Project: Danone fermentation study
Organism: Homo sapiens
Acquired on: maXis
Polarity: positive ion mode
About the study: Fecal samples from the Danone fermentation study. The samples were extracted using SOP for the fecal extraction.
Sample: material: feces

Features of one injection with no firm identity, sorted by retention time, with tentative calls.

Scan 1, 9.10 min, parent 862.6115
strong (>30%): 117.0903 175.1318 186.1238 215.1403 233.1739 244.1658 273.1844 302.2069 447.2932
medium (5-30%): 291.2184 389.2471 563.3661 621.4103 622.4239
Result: By mass alone: 117.0903 C6H13O2+.

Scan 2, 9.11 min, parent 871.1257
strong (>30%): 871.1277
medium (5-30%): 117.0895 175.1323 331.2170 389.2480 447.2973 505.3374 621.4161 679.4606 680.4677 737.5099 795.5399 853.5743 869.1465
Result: Not annotated.

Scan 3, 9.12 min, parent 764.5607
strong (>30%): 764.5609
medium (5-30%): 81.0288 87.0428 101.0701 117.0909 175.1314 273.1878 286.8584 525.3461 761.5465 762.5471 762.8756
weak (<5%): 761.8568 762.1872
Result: Best ion formula, uncertain: C42H79NNaO9+. This ion alone may not settle the call.

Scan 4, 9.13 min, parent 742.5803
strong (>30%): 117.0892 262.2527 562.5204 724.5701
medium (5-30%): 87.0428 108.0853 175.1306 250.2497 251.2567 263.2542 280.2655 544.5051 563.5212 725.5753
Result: Ion formula C42H80NO9+; adduct and structure open. A better scan would help confirm this.

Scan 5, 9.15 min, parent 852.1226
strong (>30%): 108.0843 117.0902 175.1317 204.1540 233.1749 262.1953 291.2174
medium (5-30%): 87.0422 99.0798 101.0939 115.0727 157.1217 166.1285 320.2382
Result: By mass alone: 117.0902 C6H13O2+, 99.0798 C6H11O+.

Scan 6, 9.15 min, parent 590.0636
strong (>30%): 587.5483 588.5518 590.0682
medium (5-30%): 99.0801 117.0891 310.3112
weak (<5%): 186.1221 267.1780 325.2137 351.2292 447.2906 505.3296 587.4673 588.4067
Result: Reads as inorganic or metal-containing ion.

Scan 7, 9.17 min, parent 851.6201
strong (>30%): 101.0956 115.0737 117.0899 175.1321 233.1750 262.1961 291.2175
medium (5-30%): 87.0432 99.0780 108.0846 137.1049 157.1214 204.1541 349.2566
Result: By mass alone: 157.1214 C9H17O2+, 101.0956 C6H13O+, 87.0432 C4H7O2+.

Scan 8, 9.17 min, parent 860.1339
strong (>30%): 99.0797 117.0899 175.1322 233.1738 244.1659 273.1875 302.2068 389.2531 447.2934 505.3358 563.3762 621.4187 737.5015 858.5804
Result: By mass alone: 99.0797 C6H11O+.

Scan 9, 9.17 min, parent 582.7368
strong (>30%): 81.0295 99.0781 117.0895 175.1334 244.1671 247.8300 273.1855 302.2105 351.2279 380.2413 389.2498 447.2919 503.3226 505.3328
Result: Not annotated.

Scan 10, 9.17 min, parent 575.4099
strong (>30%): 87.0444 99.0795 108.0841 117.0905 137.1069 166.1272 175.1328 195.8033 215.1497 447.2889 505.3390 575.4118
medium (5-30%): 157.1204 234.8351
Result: By mass alone: 137.1069 C8H13N2+, 117.0905 C6H13O2+.

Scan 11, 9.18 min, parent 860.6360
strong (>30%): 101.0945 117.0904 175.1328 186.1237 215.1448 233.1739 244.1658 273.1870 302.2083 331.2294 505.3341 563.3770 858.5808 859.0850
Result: By mass alone: 117.0904 C6H13O2+.

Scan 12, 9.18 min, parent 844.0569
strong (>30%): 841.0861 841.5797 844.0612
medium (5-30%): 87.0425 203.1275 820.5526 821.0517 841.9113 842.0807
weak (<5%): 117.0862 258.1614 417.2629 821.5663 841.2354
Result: By mass alone: 87.0425 C4H7O2+.

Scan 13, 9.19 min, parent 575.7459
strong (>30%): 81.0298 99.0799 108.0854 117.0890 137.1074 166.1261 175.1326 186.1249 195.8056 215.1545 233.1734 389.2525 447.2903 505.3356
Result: By mass alone: 99.0799 C6H11O+.

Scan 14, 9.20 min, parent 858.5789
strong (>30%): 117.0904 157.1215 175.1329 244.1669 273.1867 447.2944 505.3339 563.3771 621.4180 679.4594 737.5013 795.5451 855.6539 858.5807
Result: By mass alone: 157.1215 C9H17O2+, 117.0904 C6H13O2+.

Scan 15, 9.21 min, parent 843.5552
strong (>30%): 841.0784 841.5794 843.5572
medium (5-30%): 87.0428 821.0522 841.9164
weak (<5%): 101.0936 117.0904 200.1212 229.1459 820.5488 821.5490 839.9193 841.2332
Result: By mass alone: 117.0904 C6H13O2+, 87.0428 C4H7O2+.

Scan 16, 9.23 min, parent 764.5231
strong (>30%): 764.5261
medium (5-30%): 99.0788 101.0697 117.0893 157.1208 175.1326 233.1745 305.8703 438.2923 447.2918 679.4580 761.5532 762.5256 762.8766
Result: By mass alone: 101.0697 C4H9N2O+.

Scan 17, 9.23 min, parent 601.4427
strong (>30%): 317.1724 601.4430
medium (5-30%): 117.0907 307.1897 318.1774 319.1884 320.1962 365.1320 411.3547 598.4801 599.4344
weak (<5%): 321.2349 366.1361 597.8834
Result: Best ion formula, uncertain: C37H61O6+. A better scan would help confirm this.
Peak assignments: 117.0907 = C6H13O2+ | 317.1724 = C19H25O4+ | 319.1884 = C19H27O4+ | 601.4430 = C37H61O6+ precursor

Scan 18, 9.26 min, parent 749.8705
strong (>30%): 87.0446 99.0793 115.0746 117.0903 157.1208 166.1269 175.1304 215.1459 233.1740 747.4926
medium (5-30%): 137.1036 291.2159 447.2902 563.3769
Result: By mass alone: 117.0903 C6H13O2+, 115.0746 C6H11O2+.

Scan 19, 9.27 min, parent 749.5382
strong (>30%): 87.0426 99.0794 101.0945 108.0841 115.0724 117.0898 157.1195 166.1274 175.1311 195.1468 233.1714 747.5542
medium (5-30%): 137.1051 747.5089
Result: By mass alone: 137.1051 C8H13N2+, 87.0426 C4H7O2+.

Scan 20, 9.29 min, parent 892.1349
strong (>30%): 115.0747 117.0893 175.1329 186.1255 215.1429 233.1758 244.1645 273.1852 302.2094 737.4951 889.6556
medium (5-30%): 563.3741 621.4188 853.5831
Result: By mass alone: 115.0747 C6H11O2+.

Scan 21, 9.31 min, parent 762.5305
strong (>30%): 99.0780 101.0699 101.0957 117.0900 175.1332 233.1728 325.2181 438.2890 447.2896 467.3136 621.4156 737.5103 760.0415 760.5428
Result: By mass alone: 117.0900 C6H13O2+, 101.0957 C6H13O+, 101.0699 C4H9N2O+.

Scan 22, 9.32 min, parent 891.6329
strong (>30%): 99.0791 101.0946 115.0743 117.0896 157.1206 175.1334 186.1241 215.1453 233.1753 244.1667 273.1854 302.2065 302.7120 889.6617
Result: By mass alone: 115.0743 C6H11O2+.

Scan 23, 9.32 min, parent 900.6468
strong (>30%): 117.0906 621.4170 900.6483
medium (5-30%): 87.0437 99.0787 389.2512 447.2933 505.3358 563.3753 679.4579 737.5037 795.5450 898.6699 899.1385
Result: By mass alone: 117.0906 C6H13O2+, 87.0437 C4H7O2+.

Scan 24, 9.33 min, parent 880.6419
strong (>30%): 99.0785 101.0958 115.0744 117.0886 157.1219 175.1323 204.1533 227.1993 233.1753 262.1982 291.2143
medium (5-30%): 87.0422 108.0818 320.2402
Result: By mass alone: 115.0744 C6H11O2+, 101.0958 C6H13O+.

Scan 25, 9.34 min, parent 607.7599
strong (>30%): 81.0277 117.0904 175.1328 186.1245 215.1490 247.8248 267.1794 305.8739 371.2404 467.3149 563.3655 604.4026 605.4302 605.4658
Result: By mass alone: 117.0904 C6H13O2+.

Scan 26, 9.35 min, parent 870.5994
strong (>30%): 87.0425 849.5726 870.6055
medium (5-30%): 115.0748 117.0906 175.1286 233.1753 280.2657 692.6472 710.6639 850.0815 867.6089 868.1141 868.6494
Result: By mass alone: 117.0906 C6H13O2+, 115.0748 C6H11O2+, 87.0425 C4H7O2+.

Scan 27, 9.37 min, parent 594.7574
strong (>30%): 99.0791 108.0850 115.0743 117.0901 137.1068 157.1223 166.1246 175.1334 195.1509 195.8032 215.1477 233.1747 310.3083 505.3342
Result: By mass alone: 137.1068 C8H13N2+, 117.0901 C6H13O2+.

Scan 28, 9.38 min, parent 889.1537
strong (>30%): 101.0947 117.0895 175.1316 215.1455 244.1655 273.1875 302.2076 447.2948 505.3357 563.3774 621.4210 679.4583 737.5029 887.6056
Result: No confident match or formula.

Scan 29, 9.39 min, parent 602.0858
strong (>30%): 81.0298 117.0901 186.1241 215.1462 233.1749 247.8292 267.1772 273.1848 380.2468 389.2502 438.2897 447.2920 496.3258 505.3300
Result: By mass alone: 117.0901 C6H13O2+.
